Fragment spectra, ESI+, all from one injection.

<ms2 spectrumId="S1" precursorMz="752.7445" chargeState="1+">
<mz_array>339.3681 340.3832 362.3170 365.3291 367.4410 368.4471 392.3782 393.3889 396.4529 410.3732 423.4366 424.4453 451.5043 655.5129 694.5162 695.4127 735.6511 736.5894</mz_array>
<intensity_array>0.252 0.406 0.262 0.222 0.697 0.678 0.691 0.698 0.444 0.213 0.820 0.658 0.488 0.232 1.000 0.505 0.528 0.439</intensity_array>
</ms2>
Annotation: Best ion formula, uncertain: C48H98NO4+. A better scan would help confirm this. Much of the strong signal is not assigned to this ion. tR 4362 s.

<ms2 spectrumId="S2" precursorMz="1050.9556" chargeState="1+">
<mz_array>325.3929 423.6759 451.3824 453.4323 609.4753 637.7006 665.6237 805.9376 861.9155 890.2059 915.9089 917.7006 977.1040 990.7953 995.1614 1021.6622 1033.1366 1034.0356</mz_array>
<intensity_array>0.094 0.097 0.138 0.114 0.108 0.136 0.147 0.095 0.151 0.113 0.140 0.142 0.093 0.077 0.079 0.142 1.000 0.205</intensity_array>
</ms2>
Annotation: Best ion formula, uncertain: C65H128NO8+. A better scan would help confirm this. tR 4339 s.

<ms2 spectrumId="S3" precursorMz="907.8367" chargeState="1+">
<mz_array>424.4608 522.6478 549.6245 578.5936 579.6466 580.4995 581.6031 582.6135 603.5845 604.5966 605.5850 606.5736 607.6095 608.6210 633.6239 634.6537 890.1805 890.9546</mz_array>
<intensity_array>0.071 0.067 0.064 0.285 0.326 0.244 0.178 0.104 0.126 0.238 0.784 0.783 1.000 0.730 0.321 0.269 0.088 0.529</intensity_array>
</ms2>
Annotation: Best ion formula, uncertain: C56H111N2O6+. Another ion of the same compound would help confirm this. tR 4335 s.

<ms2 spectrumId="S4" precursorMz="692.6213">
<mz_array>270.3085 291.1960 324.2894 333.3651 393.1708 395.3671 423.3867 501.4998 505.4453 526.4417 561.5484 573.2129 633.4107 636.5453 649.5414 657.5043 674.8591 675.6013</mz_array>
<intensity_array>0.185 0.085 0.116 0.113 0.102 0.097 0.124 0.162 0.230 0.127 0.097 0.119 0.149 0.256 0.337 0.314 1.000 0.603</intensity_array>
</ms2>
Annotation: Best ion formula, uncertain: C47H80NO2+. The selected precursor is its M+2 isotope peak. tR 4349 s.

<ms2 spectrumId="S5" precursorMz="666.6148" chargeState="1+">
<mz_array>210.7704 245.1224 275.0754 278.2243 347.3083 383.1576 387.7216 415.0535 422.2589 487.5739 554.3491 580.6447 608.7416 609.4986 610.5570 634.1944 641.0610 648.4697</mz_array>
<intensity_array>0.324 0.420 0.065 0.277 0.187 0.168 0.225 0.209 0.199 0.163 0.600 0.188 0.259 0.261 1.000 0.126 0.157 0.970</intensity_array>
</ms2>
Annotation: Best ion formula, uncertain: C45H80NO2+. A better scan would help confirm this. tR 4377 s.

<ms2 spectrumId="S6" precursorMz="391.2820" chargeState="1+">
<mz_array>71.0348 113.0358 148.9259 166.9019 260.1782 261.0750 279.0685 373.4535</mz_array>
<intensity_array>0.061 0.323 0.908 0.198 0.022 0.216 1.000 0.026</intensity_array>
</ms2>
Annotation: Best ion formula, uncertain: C24H39O4+. A better scan would help confirm this. Much of the strong signal is not assigned to this ion. tR 4341 s.

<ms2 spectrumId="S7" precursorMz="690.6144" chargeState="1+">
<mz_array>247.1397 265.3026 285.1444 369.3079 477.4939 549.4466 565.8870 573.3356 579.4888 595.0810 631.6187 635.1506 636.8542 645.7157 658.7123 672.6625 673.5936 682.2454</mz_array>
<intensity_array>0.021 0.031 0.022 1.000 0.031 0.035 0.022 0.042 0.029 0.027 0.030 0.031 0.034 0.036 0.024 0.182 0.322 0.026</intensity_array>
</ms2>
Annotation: Best ion formula, uncertain: C47H80NO2+. tR 4343 s.

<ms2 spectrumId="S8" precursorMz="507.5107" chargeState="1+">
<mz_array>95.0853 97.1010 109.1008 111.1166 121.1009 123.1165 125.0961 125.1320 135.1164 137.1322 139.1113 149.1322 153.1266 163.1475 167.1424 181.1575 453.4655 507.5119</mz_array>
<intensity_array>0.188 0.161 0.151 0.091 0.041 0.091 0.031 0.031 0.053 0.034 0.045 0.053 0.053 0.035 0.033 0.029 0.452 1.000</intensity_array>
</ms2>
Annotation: Best ion formula, uncertain: C34H67O2+. Confidence 0.52. tR 4333 s.
Fragment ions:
95.0853 C7H11+
97.1010 C7H13+
109.1008 C8H13+
111.1166 C8H15+
121.1009 C9H13+
123.1165 C9H15+
125.0961 C8H13O+
125.1320 C9H17+
135.1164 C10H15+
137.1322 C10H17+
139.1113 C9H15O+
149.1322 C11H17+
153.1266 C10H17O+
163.1475 C12H19+
167.1424 C11H19O+
181.1575 C12H21O+
453.4655 C30H61O2+ loss of C4H6
507.5119 C34H67O2+ precursor

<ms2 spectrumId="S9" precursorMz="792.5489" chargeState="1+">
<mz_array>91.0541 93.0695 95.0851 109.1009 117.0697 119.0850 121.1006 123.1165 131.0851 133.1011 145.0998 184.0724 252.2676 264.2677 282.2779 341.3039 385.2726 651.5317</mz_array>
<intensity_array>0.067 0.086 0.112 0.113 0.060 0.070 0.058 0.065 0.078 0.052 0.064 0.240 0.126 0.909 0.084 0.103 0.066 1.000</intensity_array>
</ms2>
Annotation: The ion is C45H79NO8P+. Class: Glycerophospholipids. Confidence 1.00. tR 4335 s.
Fragment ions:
91.0541 C7H7+
93.0695 C7H9+
95.0851 C7H11+
109.1009 C8H13+
117.0697 C9H9+
119.0850 C9H11+
121.1006 C9H13+
123.1165 C9H15+
131.0851 C10H11+
133.1011 C10H13+
184.0724 C5H15NO4P+
252.2676 C17H34N+
264.2677 C18H34N+
282.2779 C18H36NO+
341.3039 C21H41O3+
385.2726 C25H37O3+

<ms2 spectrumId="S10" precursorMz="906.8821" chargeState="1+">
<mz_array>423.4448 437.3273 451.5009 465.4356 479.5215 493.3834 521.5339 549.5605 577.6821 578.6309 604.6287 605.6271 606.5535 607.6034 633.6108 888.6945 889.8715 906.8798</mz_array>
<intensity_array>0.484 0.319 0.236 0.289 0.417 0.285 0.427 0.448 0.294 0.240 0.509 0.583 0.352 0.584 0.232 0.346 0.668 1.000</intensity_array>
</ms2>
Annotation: Best ion formula, uncertain: C58H116NO5+. A better scan would help confirm this. tR 4346 s.

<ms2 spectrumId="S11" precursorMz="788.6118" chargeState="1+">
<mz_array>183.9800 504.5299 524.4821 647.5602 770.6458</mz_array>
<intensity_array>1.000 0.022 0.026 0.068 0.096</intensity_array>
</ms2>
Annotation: Best ion formula, uncertain: C44H87NO8P+. tR 4359 s.

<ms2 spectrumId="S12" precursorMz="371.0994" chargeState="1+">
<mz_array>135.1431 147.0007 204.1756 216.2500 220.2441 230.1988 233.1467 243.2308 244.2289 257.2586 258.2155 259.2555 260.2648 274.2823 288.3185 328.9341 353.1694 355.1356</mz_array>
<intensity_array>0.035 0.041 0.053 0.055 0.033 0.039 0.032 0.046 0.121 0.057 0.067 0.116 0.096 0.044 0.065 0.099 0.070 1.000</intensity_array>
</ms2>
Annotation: Likely siloxane background ion. A better scan would help confirm this. Confidence 0.93. tR 4379 s.

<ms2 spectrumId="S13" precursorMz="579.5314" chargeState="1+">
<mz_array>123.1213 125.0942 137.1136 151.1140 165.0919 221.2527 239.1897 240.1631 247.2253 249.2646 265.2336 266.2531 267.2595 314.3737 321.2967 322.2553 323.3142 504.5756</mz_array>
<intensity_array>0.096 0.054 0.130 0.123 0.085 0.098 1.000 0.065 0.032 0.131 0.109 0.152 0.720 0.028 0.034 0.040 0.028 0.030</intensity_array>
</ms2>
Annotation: The ion is C37H71O4+. A better scan would help confirm this. tR 4329 s.

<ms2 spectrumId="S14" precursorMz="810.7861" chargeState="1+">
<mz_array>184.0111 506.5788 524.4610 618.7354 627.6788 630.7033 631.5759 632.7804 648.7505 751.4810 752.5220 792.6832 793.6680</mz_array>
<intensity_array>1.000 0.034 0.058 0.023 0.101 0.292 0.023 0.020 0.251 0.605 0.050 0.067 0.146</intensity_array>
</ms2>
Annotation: Best ion formula, uncertain: C51H104NO5+. A better scan would help confirm this. Much of the strong signal is not assigned to this ion. tR 4366 s.

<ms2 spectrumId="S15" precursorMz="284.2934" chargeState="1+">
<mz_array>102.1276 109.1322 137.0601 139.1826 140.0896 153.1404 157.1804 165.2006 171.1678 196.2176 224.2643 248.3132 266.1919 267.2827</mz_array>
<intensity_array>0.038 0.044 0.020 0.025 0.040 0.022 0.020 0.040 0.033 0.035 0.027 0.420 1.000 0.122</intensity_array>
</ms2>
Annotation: The ion is C18H38NO+. Much of the strong signal is not assigned to this ion. tR 4337 s.

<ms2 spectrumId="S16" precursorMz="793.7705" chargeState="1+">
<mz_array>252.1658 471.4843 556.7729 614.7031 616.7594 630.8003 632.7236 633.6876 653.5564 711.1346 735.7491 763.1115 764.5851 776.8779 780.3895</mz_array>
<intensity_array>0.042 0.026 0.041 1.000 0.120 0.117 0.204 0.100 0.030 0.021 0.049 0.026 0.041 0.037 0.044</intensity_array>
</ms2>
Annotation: Best ion formula, uncertain: C50H101N2O4+. A better scan would help confirm this. tR 4371 s.

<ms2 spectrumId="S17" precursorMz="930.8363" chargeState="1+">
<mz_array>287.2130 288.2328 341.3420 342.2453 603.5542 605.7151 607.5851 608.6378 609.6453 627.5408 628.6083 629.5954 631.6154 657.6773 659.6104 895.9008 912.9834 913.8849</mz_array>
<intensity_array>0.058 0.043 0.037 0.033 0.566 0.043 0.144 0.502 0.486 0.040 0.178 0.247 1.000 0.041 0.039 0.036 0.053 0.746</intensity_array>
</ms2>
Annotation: Best ion formula, uncertain: C59H110NO6+. The selected precursor is its M+2 isotope peak. tR 4328 s.

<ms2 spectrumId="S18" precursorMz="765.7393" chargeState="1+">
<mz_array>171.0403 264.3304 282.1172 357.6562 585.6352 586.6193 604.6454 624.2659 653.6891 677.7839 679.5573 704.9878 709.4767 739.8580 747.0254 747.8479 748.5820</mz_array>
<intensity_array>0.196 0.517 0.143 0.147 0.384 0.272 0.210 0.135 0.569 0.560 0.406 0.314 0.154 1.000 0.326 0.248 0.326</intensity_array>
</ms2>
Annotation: Best ion formula, uncertain: C48H97N2O4+. Another ion of the same compound would help confirm this. tR 4326 s.

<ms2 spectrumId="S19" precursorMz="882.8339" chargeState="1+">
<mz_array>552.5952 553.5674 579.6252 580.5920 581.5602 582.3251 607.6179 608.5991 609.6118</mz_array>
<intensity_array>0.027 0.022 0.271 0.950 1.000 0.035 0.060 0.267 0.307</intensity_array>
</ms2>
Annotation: Best ion formula, uncertain: C55H110NO6+. The selected precursor is its M+2 isotope peak. tR 4369 s.

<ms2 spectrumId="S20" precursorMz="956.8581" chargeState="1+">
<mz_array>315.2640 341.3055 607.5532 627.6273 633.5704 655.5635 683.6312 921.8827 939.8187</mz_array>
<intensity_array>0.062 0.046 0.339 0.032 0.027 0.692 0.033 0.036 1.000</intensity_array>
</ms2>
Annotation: The ion is C61H114NO6+. Class: Glycerolipids. Confidence 1.00. tR 4356 s.
Fragment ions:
341.3055 C21H41O3+
655.5635 C43H75O4+

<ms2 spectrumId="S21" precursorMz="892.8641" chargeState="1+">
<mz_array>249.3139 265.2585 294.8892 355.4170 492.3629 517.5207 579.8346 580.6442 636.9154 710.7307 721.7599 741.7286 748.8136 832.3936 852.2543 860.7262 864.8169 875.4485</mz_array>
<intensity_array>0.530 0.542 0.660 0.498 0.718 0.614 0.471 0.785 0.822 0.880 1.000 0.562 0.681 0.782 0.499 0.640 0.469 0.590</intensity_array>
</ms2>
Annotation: Best ion formula, uncertain: C57H114NO5+. tR 4326 s.

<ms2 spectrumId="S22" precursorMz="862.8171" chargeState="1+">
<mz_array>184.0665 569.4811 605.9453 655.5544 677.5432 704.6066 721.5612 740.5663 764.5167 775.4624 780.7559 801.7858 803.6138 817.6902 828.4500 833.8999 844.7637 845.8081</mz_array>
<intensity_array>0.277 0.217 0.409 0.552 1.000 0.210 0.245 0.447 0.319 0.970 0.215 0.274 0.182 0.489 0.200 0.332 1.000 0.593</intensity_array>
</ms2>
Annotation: Best ion formula, uncertain: C55H108NO5+. A better scan would help confirm this. Much of the strong signal is not assigned to this ion. tR 4364 s.

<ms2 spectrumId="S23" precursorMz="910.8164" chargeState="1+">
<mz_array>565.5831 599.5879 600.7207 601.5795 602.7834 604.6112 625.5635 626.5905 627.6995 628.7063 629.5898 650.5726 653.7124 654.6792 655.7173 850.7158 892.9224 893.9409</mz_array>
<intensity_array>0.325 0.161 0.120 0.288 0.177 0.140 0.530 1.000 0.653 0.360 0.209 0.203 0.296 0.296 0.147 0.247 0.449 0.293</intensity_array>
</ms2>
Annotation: Best ion formula, uncertain: C59H108NO5+. A better scan would help confirm this. tR 4342 s.

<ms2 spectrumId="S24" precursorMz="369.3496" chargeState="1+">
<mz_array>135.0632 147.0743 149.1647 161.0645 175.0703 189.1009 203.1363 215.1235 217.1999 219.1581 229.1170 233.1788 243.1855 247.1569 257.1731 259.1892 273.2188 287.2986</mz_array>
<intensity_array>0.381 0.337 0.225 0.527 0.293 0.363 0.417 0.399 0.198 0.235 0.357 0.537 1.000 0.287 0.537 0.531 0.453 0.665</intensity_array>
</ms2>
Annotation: The ion is C27H45+. A better scan would help confirm this. Much of the strong signal is not assigned to this ion. tR 4344 s.

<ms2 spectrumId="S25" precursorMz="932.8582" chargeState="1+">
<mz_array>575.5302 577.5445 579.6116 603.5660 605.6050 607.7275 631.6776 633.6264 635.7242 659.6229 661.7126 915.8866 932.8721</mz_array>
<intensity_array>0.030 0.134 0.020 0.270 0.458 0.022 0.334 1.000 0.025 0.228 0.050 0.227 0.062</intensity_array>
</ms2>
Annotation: Best ion formula, uncertain: C59H114NO6+. A better scan would help confirm this. tR 4370 s.

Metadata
Organism: Mus musculus
Instrument: LTQ Orbitrap Velos
Preparation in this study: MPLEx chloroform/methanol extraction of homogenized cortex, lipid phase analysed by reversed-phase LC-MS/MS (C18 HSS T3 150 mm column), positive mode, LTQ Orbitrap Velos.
Run details: material: brain cortex; time: 2 days; method: LC-MS/MS lipidomics, positive mode, C18 150 mm; treatment: mock (PBS); extract: MPLEx chloroform/methanol, lipid phase; strain: C57BL/6J
Dataset: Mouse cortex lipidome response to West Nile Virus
